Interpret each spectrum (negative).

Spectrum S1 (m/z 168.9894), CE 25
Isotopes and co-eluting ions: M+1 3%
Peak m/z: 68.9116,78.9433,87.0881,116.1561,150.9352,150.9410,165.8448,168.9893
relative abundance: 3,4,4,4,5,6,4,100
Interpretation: Likely inorganic or metal-containing ion. RT = 56 s

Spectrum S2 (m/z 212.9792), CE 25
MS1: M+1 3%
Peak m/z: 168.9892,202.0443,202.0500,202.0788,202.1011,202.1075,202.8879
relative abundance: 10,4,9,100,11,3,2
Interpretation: The ion is C4F7O2-. Some main peaks are unassigned, so the spectrum may be mixed. RT = 57 s

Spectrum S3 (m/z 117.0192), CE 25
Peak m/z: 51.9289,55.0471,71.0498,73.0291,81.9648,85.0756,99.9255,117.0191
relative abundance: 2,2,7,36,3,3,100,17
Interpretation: The ion is C4H5O4-. This scan alone may not settle the call. The spectrum may be mixed. RT = 31 s

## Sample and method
Species: Homo sapiens
Acquired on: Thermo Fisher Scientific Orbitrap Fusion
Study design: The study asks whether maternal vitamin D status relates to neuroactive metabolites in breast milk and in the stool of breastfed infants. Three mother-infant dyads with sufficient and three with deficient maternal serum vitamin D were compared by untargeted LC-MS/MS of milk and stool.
Preparation in this study: Milk and stool extracted with ice-cold methanol (stool in methanol:water 1:1, bead-beaten), diluted 1:10; reversed-phase Luna C18 LC, Orbitrap Fusion, positive and negative mode, 120,000 resolution.
Clinical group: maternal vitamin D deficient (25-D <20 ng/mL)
Material: infant stool
Extract: methanol
Sample: sample source: Infant Stool MS Ionization
Dataset: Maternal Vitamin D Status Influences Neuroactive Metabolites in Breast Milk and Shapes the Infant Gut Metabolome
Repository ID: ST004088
